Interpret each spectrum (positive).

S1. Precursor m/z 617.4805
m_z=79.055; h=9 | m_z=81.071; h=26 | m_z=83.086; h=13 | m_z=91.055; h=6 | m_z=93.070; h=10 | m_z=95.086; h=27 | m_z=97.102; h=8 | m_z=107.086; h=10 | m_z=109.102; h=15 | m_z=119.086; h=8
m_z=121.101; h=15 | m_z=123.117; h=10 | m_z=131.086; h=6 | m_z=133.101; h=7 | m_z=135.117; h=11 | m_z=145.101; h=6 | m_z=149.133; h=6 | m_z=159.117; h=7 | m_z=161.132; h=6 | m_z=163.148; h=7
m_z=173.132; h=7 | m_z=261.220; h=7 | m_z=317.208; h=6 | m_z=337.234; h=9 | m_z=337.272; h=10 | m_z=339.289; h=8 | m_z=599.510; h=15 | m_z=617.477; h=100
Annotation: By mass alone: 173.132 C13H17+, 163.148 C12H19+, 159.117 C12H15+, 149.133 C11H17+, 145.101 C11H13+, 135.117 C10H15+, 133.101 C10H13+, 131.086 C10H11+, 123.117 C9H15+, 121.101 C9H13+, 119.086 C9H11+, 109.102 C8H13+, 107.086 C8H11+, 97.102 C7H13+, 95.086 C7H11+, 93.070 C7H9+, 91.055 C7H7+, 83.086 C6H11+, 81.071 C6H9+, 79.055 C6H7+. Possible markers: 91.055 (benzyl or tropylium). Retention 10.9 min.

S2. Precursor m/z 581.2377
m_z=95.086; h=3 | m_z=213.103; h=3 | m_z=225.102; h=9; ion=C14H13N2O+ | m_z=226.075; h=8 | m_z=229.097; h=8; ion=C13H13N2O2+ | m_z=240.089; h=4 | m_z=241.097; h=60; ion=C14H13N2O2+ | m_z=253.097; h=48; ion=C15H13N2O2+ | m_z=255.113; h=10; ion=C15H15N2O2+ | m_z=283.075; h=3
m_z=283.108; h=100; ion=C16H15N2O3+ | m_z=295.108; h=42; ion=C17H15N2O3+ | m_z=297.124; h=19; ion=C17H17N2O3+ | m_z=299.139; h=5; ion=C17H19N2O3+ | m_z=342.161; h=3 | m_z=402.181; h=5 | m_z=463.213; h=9 | m_z=522.224; h=6 | m_z=537.252; h=12; ion=C32H33N4O4+ | m_z=581.237; h=11; ion=C33H33N4O6+ precursor
Annotation: Ion formula probably C33H33N4O6+. (p = 0.56). Retention 10.9 min.

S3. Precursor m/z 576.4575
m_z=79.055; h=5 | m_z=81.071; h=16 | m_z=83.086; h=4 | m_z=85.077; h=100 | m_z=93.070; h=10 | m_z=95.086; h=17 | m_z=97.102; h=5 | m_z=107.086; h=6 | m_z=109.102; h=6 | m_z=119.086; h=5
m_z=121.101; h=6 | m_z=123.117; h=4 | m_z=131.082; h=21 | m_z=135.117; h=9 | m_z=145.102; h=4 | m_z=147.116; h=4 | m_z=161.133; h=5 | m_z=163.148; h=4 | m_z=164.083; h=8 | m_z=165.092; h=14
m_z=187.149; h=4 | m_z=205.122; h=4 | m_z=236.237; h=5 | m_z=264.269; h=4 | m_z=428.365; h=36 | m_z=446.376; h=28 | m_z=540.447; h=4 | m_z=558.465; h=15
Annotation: By mass alone: 135.117 C10H15+, 131.082 C5H11N2O2+, 121.101 C9H13+, 109.102 C8H13+, 107.086 C8H11+, 95.086 C7H11+, 93.070 C7H9+, 85.077 C4H9N2+, 81.071 C6H9+. Retention 11.0 min.

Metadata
Species: Mus musculus
Instrument: Q Exactive
Time: day 75
Health: healthy
Extract: methanol-water (4:1)
Treatment: normal chow diet (control)
Method: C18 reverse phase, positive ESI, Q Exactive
Material: feces
Dataset: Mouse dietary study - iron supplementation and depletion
Keywords: Dietary study, iron, metals
Repository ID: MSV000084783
